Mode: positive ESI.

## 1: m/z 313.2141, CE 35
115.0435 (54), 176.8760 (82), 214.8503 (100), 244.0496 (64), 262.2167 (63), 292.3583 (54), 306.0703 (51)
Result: The ion is C16H34KO3+. Another ion of the same compound would help confirm this. Much of the strong signal is not assigned to this ion. RT 6.8 min.

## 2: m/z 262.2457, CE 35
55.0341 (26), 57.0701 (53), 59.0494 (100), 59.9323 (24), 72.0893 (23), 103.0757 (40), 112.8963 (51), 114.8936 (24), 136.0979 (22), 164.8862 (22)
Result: The ion is C15H33O3+. The selected precursor is its M+1 isotope peak. RT 6.8 min.

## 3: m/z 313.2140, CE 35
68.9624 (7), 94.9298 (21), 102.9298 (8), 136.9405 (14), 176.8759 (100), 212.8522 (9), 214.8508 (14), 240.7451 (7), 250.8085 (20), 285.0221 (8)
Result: The ion is C16H34KO3+. Another ion of the same compound would help confirm this. Much of the strong signal is not assigned to this ion. RT 6.9 min.

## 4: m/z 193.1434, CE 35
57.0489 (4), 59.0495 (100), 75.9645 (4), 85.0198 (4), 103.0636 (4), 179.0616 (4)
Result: Tentative composition C9H21O4+. RT 6.8 min.
Peak formulas, by exact mass: 59.0495: C3H7O+

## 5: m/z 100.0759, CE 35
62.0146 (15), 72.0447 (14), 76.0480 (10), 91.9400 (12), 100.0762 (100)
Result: Ion C5H10NO+, likely [M+H]+ of C5H9NO; structure open. RT 6.8 min.

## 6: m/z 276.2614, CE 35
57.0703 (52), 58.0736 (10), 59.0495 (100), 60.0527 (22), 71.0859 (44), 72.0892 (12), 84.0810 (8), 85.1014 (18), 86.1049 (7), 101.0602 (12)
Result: Ion C16H35O3+, likely [M+H]+ of C16H34O3; structure open. The selected precursor is its M+1 isotope peak. RT 6.8 min.

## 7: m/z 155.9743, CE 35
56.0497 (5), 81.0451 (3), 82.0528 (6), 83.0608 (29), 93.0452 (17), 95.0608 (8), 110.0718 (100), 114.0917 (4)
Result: No confident formula. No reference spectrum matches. The spectrum may be mixed. RT 6.8 min.

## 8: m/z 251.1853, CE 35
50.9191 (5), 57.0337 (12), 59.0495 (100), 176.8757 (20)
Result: Tentatively Tetrapropylene glycol, CC(O)COC(C)COC(C)COC(C)CO (C12H26O5, [M+H]+). RT 6.8 min.
Peak formulas, by exact mass: 57.0337: C3H5O+ | 59.0495: C3H7O+
Structure candidates for C12H26O5 [M+H]+, most likely first: Tetrapropylene glycol, CC(O)COC(C)COC(C)COC(C)CO: 0.53 | CC(O)COC(C)COCC(C)OCC(C)O: 0.06 | 1-[2-[2-(2-hydroxypropoxy)propoxy]propoxy]propan-2-ol, CC(O)COCC(C)OCC(C)OCC(C)O: 0.05 | CC(O)COCC(C)OC(C)COCC(C)O: 0.05 | 3-[3-[3-(3-hydroxypropoxy)propoxy]propoxy]propan-1-ol, OCCCOCCCOCCCOCCCO: 0.05 | something else: 0.26

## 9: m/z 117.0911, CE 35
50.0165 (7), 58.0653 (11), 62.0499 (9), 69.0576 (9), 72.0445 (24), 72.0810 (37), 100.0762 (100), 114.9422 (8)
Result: Tentative composition C6H13O2+. May be an in-source fragment. Much of the strong signal is not assigned to this ion. The spectrum may be mixed. RT 6.8 min.

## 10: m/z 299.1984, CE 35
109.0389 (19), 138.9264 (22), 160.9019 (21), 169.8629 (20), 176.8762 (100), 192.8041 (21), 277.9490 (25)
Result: The ion is C15H32KO3+. Another ion of the same compound would help confirm this. Much of the strong signal is not assigned to this ion. RT 6.9 min.

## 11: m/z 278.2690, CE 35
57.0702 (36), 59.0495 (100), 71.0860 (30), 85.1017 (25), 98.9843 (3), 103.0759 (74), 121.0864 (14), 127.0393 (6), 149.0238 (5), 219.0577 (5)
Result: [M+NH4]+ of C15H32O3; a weak lead is 1-[2-(2-methoxyethoxy)ethoxy]decane, CCCCCCCCCCOCCOCCOC or something close to it. RT 6.8 min.
Peak formulas, by exact mass: 57.0702: C4H9+ | 59.0495: C3H7O+ | 71.0860: C5H11+ | 85.1017: C6H13+ | 103.0759: C5H11O2+ | 121.0864: C5H13O3+
Structure candidates for C15H32O3 [M+NH4]+, most likely first: 1-[2-(2-methoxyethoxy)ethoxy]decane, CCCCCCCCCCOCCOCCOC: 0.52 | 2-(1-decoxypropan-2-yloxy)ethanol, CCCCCCCCCCOCC(C)OCCO: 0.04 | something else: 0.44

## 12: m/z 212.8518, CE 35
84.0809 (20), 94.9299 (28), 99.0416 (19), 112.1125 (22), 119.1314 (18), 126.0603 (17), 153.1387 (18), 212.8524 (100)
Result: Reads as inorganic or metal-containing ion. This scan alone may not settle the call. RT 6.8 min.

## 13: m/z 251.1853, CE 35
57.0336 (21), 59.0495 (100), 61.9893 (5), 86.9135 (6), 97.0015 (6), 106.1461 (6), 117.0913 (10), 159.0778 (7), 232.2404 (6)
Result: [M+H]+ of C12H26O5; a weak lead is Tetrapropylene glycol, CC(O)COC(C)COC(C)COC(C)CO or something close to it. Likely class: Organooxygen compounds. RT 6.8 min.
Peak formulas, by exact mass: 57.0336: C3H5O+ | 59.0495: C3H7O+ | 117.0913: C6H13O2+
Structure candidates for C12H26O5 [M+H]+, most likely first: Tetrapropylene glycol, CC(O)COC(C)COC(C)COC(C)CO: 0.37 | CC(O)COCC(C)OC(C)COCC(C)O: 0.07 | 1-[2-[2-(2-hydroxypropoxy)propoxy]propoxy]propan-2-ol, CC(O)COCC(C)OCC(C)OCC(C)O: 0.06 | 3-[3-[3-(3-hydroxypropoxy)propoxy]propoxy]propan-1-ol, OCCCOCCCOCCCOCCCO: 0.04 | something else: 0.46

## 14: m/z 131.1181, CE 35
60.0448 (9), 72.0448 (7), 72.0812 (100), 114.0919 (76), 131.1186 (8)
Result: Likely N-acetylputrescine, CC(=O)NCCCCN (C6H14N2O, [M+H]+). RT 6.8 min.
Peak formulas, by exact mass: 60.0448: C2H6NO+ loss of C4H9N | 72.0448: C3H6NO+ loss of C3H9N | 72.0812: C4H10N+ from *CCCCN | 114.0919: C6H12NO+ loss of NH3 | 131.1186: C6H15N2O+ (precursor)
Structure candidates for C6H14N2O [M+H]+, most likely first: N-acetylputrescine, CC(=O)NCCCCN: 0.83 | something else: 0.17

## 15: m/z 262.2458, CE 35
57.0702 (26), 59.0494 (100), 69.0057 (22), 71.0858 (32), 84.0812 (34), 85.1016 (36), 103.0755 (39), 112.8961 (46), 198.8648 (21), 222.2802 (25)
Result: No confident formula. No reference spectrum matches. RT 6.7 min.

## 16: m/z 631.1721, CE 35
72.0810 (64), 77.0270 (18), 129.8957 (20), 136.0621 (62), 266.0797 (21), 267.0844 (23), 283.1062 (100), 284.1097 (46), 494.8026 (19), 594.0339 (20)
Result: Ion C19H34N7O13P2+, likely [M+H]+ of C19H33N7O13P2; structure open. The selected precursor is its M+1 isotope peak. RT 6.8 min.

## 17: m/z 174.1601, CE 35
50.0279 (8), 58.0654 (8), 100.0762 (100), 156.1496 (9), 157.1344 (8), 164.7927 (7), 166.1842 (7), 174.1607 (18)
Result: [M+H]+ of C8H19N3O; a weak lead is N-[3-(3-aminopropylamino)propyl]acetamide, CC(=O)NCCCNCCCN or something close to it. The spectrum may be mixed. RT 6.9 min.
Peak formulas, by exact mass: 58.0654: C3H8N+ | 100.0762: C5H10NO+ loss of C3H10N2 | 156.1496: C8H18N3+ loss of H2O | 157.1344: C8H17N2O+ loss of NH3 | 174.1607: C8H20N3O+ (precursor)
Structure candidates for C8H19N3O [M+H]+, most likely first: N-[3-(3-aminopropylamino)propyl]acetamide, CC(=O)NCCCNCCCN: 0.38 | something else: 0.62

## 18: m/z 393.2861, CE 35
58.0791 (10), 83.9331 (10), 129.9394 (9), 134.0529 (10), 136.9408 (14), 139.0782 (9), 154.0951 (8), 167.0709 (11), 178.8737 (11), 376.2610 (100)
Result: Tentatively CC(C)(C)C(=O)Nc1cc(NC(=O)C(C)(C)C)cc(NC(=O)C(C)(C)C)c1 (C21H33N3O3, [M+NH4]+). This scan alone may not settle the call. RT 6.9 min.
Peak formulas, by exact mass: 167.0709: C9H11O3+ | 376.2610: C21H34N3O3+ loss of NH3
Structure candidates for C21H33N3O3 [M+NH4]+, most likely first: CC(C)(C)C(=O)Nc1cc(NC(=O)C(C)(C)C)cc(NC(=O)C(C)(C)C)c1: 0.55 | something else: 0.45

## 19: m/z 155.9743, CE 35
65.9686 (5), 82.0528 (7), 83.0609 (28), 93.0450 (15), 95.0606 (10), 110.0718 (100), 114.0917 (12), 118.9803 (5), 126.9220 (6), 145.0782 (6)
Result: No confident formula. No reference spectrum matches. The spectrum may be mixed. RT 6.9 min.

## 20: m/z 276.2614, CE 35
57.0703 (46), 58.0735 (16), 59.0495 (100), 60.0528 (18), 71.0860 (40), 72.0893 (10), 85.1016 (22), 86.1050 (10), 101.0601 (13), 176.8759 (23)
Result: Ion C16H35O3+, likely [M+H]+ of C16H34O3; structure open. The selected precursor is its M+1 isotope peak. RT 6.8 min.

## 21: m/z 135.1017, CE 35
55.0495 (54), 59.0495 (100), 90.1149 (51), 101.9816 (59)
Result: Ion C6H15O3+, likely [M+H]+ of C6H14O3; structure open. Much of the strong signal is not assigned to this ion. RT 6.8 min.

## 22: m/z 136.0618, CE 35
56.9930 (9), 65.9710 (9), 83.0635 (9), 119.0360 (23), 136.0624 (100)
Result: The ion is C5H6N5+. RT 6.8 min.

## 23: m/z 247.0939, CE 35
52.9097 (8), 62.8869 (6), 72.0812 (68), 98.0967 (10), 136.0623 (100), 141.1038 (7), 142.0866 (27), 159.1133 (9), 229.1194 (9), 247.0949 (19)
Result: Tentative composition C10H11N6O2+. This scan alone may not settle the call. The spectrum may be mixed. RT 6.8 min.
Peak formulas, by exact mass: 136.0623: C5H6N5+ | 247.0949: C10H11N6O2+ (precursor)

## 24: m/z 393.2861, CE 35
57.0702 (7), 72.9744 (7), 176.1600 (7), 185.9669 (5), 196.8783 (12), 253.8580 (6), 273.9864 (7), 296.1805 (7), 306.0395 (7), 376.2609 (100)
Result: Tentatively CC(C)(C)C(=O)Nc1cc(NC(=O)C(C)(C)C)cc(NC(=O)C(C)(C)C)c1 (C21H33N3O3, [M+NH4]+). Likely class: Benzene and substituted derivatives. This scan alone may not settle the call. RT 6.8 min.
Peak formulas, by exact mass: 57.0702: C4H9+ | 376.2609: C21H34N3O3+ loss of NH3
Structure candidates for C21H33N3O3 [M+NH4]+, most likely first: CC(C)(C)C(=O)Nc1cc(NC(=O)C(C)(C)C)cc(NC(=O)C(C)(C)C)c1: 0.56 | something else: 0.44

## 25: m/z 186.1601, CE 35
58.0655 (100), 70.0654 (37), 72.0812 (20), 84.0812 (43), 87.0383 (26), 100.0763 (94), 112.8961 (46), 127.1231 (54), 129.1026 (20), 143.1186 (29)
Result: Ion C9H20N3O+, likely [M+H]+ of C9H19N3O; structure open. RT 6.9 min.
Peak formulas, by exact mass: 58.0655: C3H8N+ | 70.0654: C4H8N+ | 72.0812: C4H10N+ | 84.0812: C5H10N+ | 100.0763: C5H10NO+ loss of C4H10N2 | 127.1231: C7H15N2+ loss of C2H5NO | 129.1026: C6H13N2O+ loss of C3H7N | 143.1186: C7H15N2O+ loss of C2H5N

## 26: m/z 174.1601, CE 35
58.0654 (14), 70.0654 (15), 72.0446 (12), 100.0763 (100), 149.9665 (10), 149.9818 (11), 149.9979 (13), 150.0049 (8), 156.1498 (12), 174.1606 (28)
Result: Ion C8H20N3O+, likely [M+H]+ of C8H19N3O; structure open. Likely class: Carboxylic acids and derivatives. The spectrum may be mixed. RT 6.8 min.
Peak formulas, by exact mass: 58.0654: C3H8N+ | 70.0654: C4H8N+ | 72.0446: C3H6NO+ | 100.0763: C5H10NO+ loss of C3H10N2 | 156.1498: C8H18N3+ loss of H2O | 174.1606: C8H20N3O+ (precursor)
Structure candidates for C8H19N3O [M+H]+, most likely first: N-[3-(3-aminopropylamino)propyl]acetamide, CC(=O)NCCCNCCCN: 0.17 | something else: 0.83

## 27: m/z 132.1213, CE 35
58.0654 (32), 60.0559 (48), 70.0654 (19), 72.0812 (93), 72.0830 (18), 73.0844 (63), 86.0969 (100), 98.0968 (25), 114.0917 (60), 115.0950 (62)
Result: Best structure, with high confidence: N-acetylputrescine, CC(=O)NCCCCN (C6H14N2O, [M+H]+). The selected precursor is its M+1 isotope peak. The spectrum may be mixed. RT 6.8 min.

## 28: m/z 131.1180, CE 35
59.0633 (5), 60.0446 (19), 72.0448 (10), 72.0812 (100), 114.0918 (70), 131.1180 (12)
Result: Likely N-acetylputrescine, CC(=O)NCCCCN (C6H14N2O, [M+H]+). Likely class: Carboximidic acids and derivatives. RT 6.9 min.
Peak formulas, by exact mass: 60.0446: C2H6NO+ loss of C4H9N | 72.0448: C3H6NO+ loss of C3H9N | 72.0812: C4H10N+ from *CCCCN | 114.0918: C6H12NO+ loss of NH3 | 131.1180: C6H15N2O+ (precursor)
Structure candidates for C6H14N2O [M+H]+, most likely first: N-acetylputrescine, CC(=O)NCCCCN: 0.83 | something else: 0.17

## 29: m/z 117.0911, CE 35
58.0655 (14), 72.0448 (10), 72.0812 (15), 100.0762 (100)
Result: Tentative composition C6H13O2+. May be an in-source fragment. Much of the strong signal is not assigned to this ion. The spectrum may be mixed. RT 6.7 min.

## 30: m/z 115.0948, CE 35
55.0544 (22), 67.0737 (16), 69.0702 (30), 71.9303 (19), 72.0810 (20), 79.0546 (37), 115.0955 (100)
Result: Ion C6H12NO+, likely [M+H]+ of C6H11NO; structure open. The selected precursor is its M+1 isotope peak. RT 6.7 min.

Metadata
Source: Vibrio cholerae
MS platform: Thermo Fusion Orbitrap
This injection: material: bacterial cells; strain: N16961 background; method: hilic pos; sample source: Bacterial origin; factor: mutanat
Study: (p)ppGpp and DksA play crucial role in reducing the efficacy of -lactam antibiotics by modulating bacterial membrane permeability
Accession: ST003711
